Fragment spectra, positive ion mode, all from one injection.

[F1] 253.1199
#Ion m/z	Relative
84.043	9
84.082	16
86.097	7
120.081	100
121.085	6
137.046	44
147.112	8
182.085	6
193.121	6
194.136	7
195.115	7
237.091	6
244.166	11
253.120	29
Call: Ion C12H17N2O4+, likely [M+H]+ of C12H16N2O4; structure open. A better scan would help confirm this. Estimated probability 0.71. Elutes at 79 s.
Peaks: 84.043 = C4H6NO+ | 84.082 = C5H10N+ | 86.097 = C5H12N+ | 120.081 = C8H10N+ | 195.115 = C10H15N2O2+ (loss of C2H2O2) | 253.120 = precursor
Ranked candidates for C12H16N2O4 [M+H]+: H-Phe-Ser-OH, NC(Cc1ccccc1)C(=O)NC(CO)C(=O)O (19%) | none of these (81%)

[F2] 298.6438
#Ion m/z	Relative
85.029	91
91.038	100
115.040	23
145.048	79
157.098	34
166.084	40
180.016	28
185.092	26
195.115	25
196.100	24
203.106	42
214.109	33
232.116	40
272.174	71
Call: Fragments with one fitting formula: 91.038 C3H7O3+, 85.029 C4H5O2+. Elutes at 83 s.

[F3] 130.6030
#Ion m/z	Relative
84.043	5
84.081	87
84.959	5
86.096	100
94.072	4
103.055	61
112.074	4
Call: Unassigned. Elutes at 87 s.

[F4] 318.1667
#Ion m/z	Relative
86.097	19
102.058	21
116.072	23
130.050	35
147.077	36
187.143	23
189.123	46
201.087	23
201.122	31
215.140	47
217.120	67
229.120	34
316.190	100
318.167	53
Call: Ion C13H24N3O6+, likely [M+H]+ of C13H23N3O6; structure open. A better scan would help confirm this. Estimated probability 0.90. Elutes at 79 s.
Peaks: 86.097 = C5H12N+ | 116.072 = C5H10NO2+ | 130.050 = C5H8NO3+ | 147.077 = C5H11N2O3+ | 187.143 = C9H19N2O2+ | 189.123 = C8H17N2O3+ | 201.087 = C8H13N2O4+ | 201.122 = C9H17N2O3+ | 215.140 = C10H19N2O3+ | 217.120 = C9H17N2O4+ | 229.120 = C10H17N2O4+ (loss of C3H7NO2) | 318.167 = precursor

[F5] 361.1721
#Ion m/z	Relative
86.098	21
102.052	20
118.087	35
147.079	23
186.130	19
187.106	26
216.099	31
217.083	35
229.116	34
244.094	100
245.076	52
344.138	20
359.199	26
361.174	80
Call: Fragments with one fitting formula: 118.087 C5H12NO2+, 86.098 C5H12N+. Commonly read as 86.098 (leucine or isoleucine immonium), though other structures fit. Elutes at 79 s.

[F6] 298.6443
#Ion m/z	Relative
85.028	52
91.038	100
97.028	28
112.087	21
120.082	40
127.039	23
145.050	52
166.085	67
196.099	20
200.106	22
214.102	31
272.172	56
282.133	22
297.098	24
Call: Fragments with one fitting formula: 91.038 C3H7O3+. Elutes at 81 s.

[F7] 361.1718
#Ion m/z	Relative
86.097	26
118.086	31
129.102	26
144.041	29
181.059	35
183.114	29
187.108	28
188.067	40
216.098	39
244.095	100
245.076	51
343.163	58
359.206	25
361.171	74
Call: Tentative composition C14H25N4O7+. Estimated probability 0.58. Elutes at 77 s.
Peaks: 86.097 = C5H12N+ | 118.086 = C5H12NO2+ | 129.102 = C6H13N2O+ | 144.041 = C4H6N3O3+ | 181.059 = C8H9N2O3+ | 183.114 = C9H15N2O2+ | 187.108 = C8H15N2O3+ | 188.067 = C6H10N3O4+ | 216.098 = C8H14N3O4+ | 245.076 = C9H13N2O6+ | 343.163 = C14H23N4O6+ (loss of H2O) | 361.171 = precursor
Ranked candidates for C14H24N4O7 [M+H]+: Val-Glu-Asn, CC(C)C(N)C(=O)NC(CCC(=O)O)C(=O)NC(CC(N)=O)C(=O)O (4%) | CC(NC(N)=O)C(=O)NC(CCC(=O)O)C(=O)NC(C(=O)O)C(C)C (in silico) (3%) | Asp-Gln-Val, CC(C)C(NC(=O)C(CCC(N)=O)NC(=O)C(N)CC(=O)O)C(=O)O (3%) | none of these (90%)

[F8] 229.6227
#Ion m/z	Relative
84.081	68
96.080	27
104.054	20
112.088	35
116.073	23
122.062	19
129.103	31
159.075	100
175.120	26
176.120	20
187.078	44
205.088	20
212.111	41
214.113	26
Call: Unassigned. Elutes at 86 s.

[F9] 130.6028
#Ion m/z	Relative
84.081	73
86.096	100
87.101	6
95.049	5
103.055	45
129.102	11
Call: No confident match or formula. Elutes at 86 s.

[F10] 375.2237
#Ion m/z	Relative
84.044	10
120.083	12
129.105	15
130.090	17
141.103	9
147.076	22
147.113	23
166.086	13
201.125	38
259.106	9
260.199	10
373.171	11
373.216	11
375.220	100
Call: Unassigned. Elutes at 80 s.

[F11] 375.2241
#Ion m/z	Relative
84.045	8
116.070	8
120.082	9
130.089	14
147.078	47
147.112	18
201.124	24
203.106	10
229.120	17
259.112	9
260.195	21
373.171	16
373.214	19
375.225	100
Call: Tentative composition C16H31N4O6+. The call may need more than this one scan. Estimated probability 0.61. Elutes at 81 s.
Peaks: 84.045 = C4H6NO+ | 116.070 = C5H10NO2+ | 120.082 = C8H10N+ | 147.078 = C5H11N2O3+ | 147.112 = C6H15N2O2+ | 201.124 = C9H17N2O3+ | 260.195 = C12H26N3O3+ | 375.225 = precursor

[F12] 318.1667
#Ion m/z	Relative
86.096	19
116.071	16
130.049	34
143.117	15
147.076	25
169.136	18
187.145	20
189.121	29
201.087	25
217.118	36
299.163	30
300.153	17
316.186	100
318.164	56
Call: Tentative composition C13H24N3O6+. A better scan would help confirm this. Estimated probability 0.81. Elutes at 78 s.
Peaks: 86.096 = C5H12N+ | 116.071 = C5H10NO2+ | 130.049 = C5H8NO3+ | 143.117 = C7H15N2O+ | 147.076 = C5H11N2O3+ | 187.145 = C9H19N2O2+ | 201.087 = C8H13N2O4+ | 217.118 = C9H17N2O4+ | 300.153 = C13H22N3O5+ (loss of H2O) | 318.164 = precursor
Ranked candidates for C13H23N3O6 [M+H]+: Val-Glu-Ala, CC(NC(=O)C(CCC(=O)O)NC(=O)C(N)C(C)C)C(=O)O (14%) | none of these (86%)

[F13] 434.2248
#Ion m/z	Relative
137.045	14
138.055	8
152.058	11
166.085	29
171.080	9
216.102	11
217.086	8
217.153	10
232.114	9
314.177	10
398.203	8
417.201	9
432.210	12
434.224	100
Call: Losses from the precursor: NH3 to 417.201, 2 H2O to 398.203. Elutes at 79 s.

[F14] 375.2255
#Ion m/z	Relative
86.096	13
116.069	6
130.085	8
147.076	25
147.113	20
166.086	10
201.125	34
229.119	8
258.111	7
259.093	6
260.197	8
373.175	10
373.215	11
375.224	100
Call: Formula candidates: C21H31N2O4+ (score 0.35, explains 83%). Fragments with one fitting formula: 116.069 C5H10NO2+, 86.096 C5H12N+. Commonly read as 86.096 (leucine or isoleucine immonium), though other structures fit. Elutes at 84 s.

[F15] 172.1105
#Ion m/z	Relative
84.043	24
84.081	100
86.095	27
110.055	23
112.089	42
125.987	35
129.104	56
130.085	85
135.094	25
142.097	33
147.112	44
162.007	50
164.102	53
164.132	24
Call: Losses from the precursor: HNCO to 129.104, C2H4O2 to 112.089. Fragments with one fitting formula: 84.081 C5H10N+. Commonly read as 84.081 (lysine or pipecolate immonium), though other structures fit. Elutes at 76 s.

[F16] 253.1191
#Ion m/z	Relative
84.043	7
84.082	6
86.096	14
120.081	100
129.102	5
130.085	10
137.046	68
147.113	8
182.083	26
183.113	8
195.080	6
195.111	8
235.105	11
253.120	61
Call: Tentative composition C12H17N2O4+. Estimated probability 0.63. Elutes at 77 s.
Peaks: 84.082 = C5H10N+ | 86.096 = C5H12N+ | 120.081 = C8H10N+ | 129.102 = C6H13N2O+ | 130.085 = C6H12NO2+ | 182.083 = C9H12NO3+ (loss of C3H5NO) | 183.113 = C9H15N2O2+ (loss of C3H2O2) | 195.111 = C10H15N2O2+ (loss of C2H2O2) | 253.120 = precursor

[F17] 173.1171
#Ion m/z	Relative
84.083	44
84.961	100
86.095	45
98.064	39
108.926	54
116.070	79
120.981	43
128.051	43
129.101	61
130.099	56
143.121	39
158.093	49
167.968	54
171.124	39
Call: Fragments with one fitting formula: 116.070 C5H10NO2+. Elutes at 86 s.

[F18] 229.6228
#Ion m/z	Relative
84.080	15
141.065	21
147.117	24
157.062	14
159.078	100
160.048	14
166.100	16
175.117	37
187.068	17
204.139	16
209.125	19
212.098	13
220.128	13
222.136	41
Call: Unassigned. Elutes at 82 s.

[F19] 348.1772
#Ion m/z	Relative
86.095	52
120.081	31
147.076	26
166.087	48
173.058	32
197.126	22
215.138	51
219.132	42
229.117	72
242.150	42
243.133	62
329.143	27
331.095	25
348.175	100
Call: Tentative composition C14H26N3O7+. A better scan would help confirm this. Estimated probability 0.70. Elutes at 86 s.
Peaks: 86.095 = C5H12N+ | 120.081 = C8H10N+ | 147.076 = C5H11N2O3+ | 166.087 = C9H12NO2+ | 215.138 = C10H19N2O3+ | 229.117 = C10H17N2O4+ | 242.150 = C11H20N3O3+ | 243.133 = C11H19N2O4+ | 348.175 = precursor
Ranked candidates for C14H25N3O7 [M+H]+: CC(C)CC(NC(=O)CCC(N)C(=O)O)C(=O)NC(CO)C(=O)O (9%) | Glu-Ile-Ser, CCC(C)C(NC(=O)C(N)CCC(=O)O)C(=O)NC(CO)C(=O)O (5%) | Ile-Glu-Ser, CCC(C)C(N)C(=O)NC(CCC(=O)O)C(=O)NC(CO)C(=O)O (5%) | Glu-Leu-Ser, CC(C)CC(NC(=O)C(N)CCC(=O)O)C(=O)NC(CO)C(=O)O (4%) | Leu-Glu-Ser, CC(C)CC(N)C(=O)NC(CCC(=O)O)C(=O)NC(CO)C(=O)O (3%) | none of these (74%)

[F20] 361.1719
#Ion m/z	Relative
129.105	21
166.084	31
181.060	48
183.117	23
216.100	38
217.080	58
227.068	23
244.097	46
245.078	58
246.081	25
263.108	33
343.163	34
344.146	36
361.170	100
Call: Losses from the precursor: NH3 to 344.146, H2O to 343.163. Elutes at 78 s.

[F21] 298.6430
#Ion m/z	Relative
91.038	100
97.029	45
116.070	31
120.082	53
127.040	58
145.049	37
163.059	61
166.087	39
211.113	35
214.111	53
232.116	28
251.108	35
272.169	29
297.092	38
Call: Fragments with one fitting formula: 91.038 C3H7O3+. Elutes at 84 s.

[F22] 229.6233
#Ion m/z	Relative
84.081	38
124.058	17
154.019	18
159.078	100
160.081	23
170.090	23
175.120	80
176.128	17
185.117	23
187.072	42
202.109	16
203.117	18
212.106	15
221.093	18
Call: Not annotated. Elutes at 85 s.

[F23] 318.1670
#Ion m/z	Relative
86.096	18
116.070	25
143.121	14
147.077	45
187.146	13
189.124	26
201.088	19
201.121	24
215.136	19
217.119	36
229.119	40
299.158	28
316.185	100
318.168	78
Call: Tentative composition C13H24N3O6+. A better scan would help confirm this. Estimated probability 0.81. Elutes at 80 s.
Peaks: 86.096 = C5H12N+ | 116.070 = C5H10NO2+ | 147.077 = C5H11N2O3+ | 187.146 = C9H19N2O2+ | 189.124 = C8H17N2O3+ | 201.088 = C8H13N2O4+ | 217.119 = C9H17N2O4+ | 229.119 = C10H17N2O4+ (loss of C3H7NO2) | 318.168 = precursor
Ranked candidates for C13H23N3O6 [M+H]+: Val-Glu-Ala, CC(NC(=O)C(CCC(=O)O)NC(=O)C(N)C(C)C)C(=O)O (14%) | none of these (86%)

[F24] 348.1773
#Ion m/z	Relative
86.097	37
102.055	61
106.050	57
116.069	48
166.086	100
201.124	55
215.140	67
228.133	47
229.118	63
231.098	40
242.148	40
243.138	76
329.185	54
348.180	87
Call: Tentative composition C14H26N3O7+. A better scan would help confirm this. Estimated probability 0.68. Elutes at 77 s.
Peaks: 86.097 = C5H12N+ | 102.055 = C4H8NO2+ | 106.050 = C3H8NO3+ | 166.086 = C9H12NO2+ | 201.124 = C9H17N2O3+ | 215.140 = C10H19N2O3+ | 228.133 = C10H18N3O3+ | 229.118 = C10H17N2O4+ | 231.098 = C9H15N2O5+ | 348.180 = precursor
Ranked candidates for C14H25N3O7 [M+H]+: CC(C)CC(NC(=O)CCC(N)C(=O)O)C(=O)NC(CO)C(=O)O (9%) | Glu-Ile-Ser, CCC(C)C(NC(=O)C(N)CCC(=O)O)C(=O)NC(CO)C(=O)O (5%) | Ile-Glu-Ser, CCC(C)C(N)C(=O)NC(CCC(=O)O)C(=O)NC(CO)C(=O)O (5%) | Glu-Leu-Ser, CC(C)CC(NC(=O)C(N)CCC(=O)O)C(=O)NC(CO)C(=O)O (4%) | Leu-Glu-Ser, CC(C)CC(N)C(=O)NC(CCC(=O)O)C(=O)NC(CO)C(=O)O (3%) | none of these (74%)

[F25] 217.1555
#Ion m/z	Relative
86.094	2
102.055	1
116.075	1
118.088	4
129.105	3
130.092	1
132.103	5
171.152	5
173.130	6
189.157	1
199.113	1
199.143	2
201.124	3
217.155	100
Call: The ion is C10H21N2O3+. A better scan would help confirm this. Estimated probability 0.92. Elutes at 85 s.
Peaks: 102.055 = C4H8NO2+ | 118.088 = C5H12NO2+ (loss of C5H9NO) | 132.103 = C6H14NO2+ (loss of C4H7NO) | 173.130 = C8H17N2O2+ (loss of C2H4O) | 199.143 = C10H19N2O2+ (loss of H2O) | 201.124 = C9H17N2O3+ (loss of CH4) | 217.155 = precursor

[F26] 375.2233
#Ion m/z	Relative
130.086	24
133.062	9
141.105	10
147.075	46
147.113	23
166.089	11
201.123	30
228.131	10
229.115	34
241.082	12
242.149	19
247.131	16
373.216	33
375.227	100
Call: Fragments with one fitting formula: 147.075 C5H11N2O3+. Elutes at 81 s.

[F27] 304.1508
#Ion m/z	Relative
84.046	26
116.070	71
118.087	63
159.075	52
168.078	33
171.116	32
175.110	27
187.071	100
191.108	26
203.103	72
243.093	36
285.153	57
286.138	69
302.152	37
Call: Tentative composition C12H22N3O6+. A better scan would help confirm this. Estimated probability 0.66. Elutes at 86 s.
Peaks: 84.046 = C4H6NO+ | 116.070 = C5H10NO2+ | 118.087 = C5H12NO2+ | 168.078 = C7H10N3O2+ | 187.071 = C7H11N2O4+ | 203.103 = C8H15N2O4+ | 286.138 = C12H20N3O5+ (loss of H2O)

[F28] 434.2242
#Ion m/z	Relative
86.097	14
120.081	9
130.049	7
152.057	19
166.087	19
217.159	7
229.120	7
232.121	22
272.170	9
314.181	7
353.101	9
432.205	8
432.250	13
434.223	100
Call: Losses from the precursor: C6H10O5 to 272.170. Fragments with one fitting formula: 120.081 C8H10N+, 86.097 C5H12N+. Commonly read as 120.081 (phenylalanine immonium), 86.097 (leucine or isoleucine immonium), though other structures fit. Elutes at 80 s.

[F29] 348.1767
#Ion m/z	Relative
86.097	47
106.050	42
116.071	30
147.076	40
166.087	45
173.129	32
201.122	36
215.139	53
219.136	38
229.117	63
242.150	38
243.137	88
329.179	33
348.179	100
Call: Ion C14H26N3O7+, likely [M+H]+ of C14H25N3O7; structure open. Estimated probability 0.70. Elutes at 85 s.
Peaks: 86.097 = C5H12N+ | 106.050 = C3H8NO3+ | 116.071 = C5H10NO2+ | 147.076 = C5H11N2O3+ | 166.087 = C9H12NO2+ | 173.129 = C8H17N2O2+ | 201.122 = C9H17N2O3+ | 215.139 = C10H19N2O3+ | 219.136 = C9H19N2O4+ | 229.117 = C10H17N2O4+ | 242.150 = C11H20N3O3+ | 243.137 = C11H19N2O4+ | 348.179 = precursor
Ranked candidates for C14H25N3O7 [M+H]+: CC(C)CC(NC(=O)CCC(N)C(=O)O)C(=O)NC(CO)C(=O)O (14%) | Glu-Ile-Ser, CCC(C)C(NC(=O)C(N)CCC(=O)O)C(=O)NC(CO)C(=O)O (11%) | Glu-Leu-Ser, CC(C)CC(NC(=O)C(N)CCC(=O)O)C(=O)NC(CO)C(=O)O (9%) | Ile-Glu-Ser, CCC(C)C(N)C(=O)NC(CCC(=O)O)C(=O)NC(CO)C(=O)O (6%) | Leu-Glu-Ser, CC(C)CC(N)C(=O)NC(CCC(=O)O)C(=O)NC(CO)C(=O)O (3%) | none of these (57%)

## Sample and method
Organism or sample type: Mus musculus
Instrument: maXis
Preparation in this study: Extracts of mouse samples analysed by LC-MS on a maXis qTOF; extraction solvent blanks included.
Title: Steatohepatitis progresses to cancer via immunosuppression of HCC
Tags: HCC, NAFLD, NASH
Accession: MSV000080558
